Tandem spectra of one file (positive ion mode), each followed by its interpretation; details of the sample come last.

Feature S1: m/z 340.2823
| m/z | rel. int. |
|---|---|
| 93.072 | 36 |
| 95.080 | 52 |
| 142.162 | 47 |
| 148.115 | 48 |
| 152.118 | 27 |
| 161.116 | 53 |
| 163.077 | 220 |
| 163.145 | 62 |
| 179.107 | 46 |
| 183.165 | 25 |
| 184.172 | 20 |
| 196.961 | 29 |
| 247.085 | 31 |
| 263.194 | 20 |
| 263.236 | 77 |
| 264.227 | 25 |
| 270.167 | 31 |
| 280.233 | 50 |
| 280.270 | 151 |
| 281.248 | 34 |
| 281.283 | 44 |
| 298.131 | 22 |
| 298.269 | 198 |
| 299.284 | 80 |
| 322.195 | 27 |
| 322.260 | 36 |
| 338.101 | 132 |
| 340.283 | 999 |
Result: Ion formula probably C20H38NO3+. A better scan would help confirm this. Eluted at 6.8 min.

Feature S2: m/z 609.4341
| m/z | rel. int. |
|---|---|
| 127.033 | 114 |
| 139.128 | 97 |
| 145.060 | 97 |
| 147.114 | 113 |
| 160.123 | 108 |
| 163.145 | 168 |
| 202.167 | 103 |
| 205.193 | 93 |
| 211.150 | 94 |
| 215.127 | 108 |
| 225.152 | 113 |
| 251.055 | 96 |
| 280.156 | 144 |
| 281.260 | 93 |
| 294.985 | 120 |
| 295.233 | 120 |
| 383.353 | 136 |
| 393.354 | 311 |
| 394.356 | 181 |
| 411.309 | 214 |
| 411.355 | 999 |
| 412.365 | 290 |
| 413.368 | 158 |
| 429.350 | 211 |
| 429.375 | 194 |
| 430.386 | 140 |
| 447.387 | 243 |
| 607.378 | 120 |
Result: Losses from the precursor: C6H10O5 to 447.387, C6H12O6 to 429.375. Eluted at 7.4 min.

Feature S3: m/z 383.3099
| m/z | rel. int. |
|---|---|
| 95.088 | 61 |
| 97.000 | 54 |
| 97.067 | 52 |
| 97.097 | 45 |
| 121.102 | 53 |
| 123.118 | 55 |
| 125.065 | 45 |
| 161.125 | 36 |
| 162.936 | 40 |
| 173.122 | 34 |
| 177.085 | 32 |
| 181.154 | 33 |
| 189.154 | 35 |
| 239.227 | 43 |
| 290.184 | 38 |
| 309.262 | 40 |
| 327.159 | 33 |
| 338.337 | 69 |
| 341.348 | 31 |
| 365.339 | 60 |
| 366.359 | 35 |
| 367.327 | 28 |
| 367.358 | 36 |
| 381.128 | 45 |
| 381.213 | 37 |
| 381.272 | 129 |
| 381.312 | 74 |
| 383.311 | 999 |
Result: Small ions: 123.118 C9H15+, 121.102 C9H13+. Eluted at 7.7 min.

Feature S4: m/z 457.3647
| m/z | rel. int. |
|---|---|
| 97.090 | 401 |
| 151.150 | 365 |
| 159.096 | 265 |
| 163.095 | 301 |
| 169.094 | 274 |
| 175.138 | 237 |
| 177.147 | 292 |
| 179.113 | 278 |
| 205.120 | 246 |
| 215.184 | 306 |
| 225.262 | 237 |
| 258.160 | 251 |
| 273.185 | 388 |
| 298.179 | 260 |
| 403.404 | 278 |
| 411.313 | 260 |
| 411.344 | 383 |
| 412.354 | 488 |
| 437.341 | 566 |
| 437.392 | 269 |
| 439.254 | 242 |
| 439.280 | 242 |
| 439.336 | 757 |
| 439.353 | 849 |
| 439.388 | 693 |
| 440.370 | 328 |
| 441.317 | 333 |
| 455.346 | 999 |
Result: Losses from the precursor: H2O to 439.353. Small ions: 151.150 C11H19+. Eluted at 8.1 min.

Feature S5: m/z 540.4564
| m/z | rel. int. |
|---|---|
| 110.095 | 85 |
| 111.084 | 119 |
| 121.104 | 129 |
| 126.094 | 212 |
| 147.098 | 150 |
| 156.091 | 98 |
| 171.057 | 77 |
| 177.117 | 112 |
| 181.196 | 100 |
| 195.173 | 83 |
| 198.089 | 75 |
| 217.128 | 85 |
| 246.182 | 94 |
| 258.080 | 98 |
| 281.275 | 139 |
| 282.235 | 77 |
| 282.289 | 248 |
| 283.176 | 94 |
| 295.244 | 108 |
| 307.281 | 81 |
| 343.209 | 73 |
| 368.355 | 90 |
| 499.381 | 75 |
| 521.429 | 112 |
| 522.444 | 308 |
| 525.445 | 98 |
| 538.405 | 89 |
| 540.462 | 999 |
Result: Losses from the precursor: H2O to 522.444. Eluted at 8.5 min.

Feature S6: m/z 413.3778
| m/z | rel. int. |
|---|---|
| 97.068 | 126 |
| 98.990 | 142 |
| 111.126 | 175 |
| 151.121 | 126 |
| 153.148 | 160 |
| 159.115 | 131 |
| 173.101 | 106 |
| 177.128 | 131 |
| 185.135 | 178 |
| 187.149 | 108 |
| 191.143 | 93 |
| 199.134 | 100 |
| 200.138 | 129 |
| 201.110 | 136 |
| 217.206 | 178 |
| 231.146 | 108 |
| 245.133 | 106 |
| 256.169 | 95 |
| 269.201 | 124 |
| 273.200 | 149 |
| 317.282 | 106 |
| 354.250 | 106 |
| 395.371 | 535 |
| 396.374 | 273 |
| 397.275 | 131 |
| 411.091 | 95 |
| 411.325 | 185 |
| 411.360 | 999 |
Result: Losses from the precursor: H2O to 395.371. Ranked ion formulas (unconfirmed): C29H49O+ (38% of fragment height). If C29H49O+: main product ions: 395.371 C29H47+, 317.282 C22H37O+, 191.143 C13H19O+, 187.149 C14H19+, 177.128 C12H17O+, 159.115 C12H15+. Eluted at 9.3 min.

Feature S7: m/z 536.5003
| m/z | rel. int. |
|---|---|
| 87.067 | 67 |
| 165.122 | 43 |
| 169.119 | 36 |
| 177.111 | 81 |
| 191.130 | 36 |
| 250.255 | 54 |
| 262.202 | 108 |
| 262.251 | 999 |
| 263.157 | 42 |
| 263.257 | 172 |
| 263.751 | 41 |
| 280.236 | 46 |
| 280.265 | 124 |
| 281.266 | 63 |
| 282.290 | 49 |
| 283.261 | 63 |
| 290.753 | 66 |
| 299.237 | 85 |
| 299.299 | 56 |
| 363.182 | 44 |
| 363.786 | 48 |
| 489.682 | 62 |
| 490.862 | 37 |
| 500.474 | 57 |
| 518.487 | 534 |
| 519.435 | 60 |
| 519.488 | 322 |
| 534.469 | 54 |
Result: Tentatively the lipid Cer 34:2;O2 (C34H65NO3, [M+H]+). A better scan would help confirm this. Eluted at 9.5 min.
Peaks:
  250.255 C17H32N+
  262.251 C18H32N+
  280.265 C18H34NO+
  283.261 C18H35O2+
  518.487 C34H64NO2+ (loss of H2O)

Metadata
Source given for the study: environmental samples
Mass spectrometer: maXis
This injection: method: reverse phase C18, positive ESI, maXis II; treatment: cadaver decomposition; setting: temperate forest facility; material: soil swab near human cadaver
Data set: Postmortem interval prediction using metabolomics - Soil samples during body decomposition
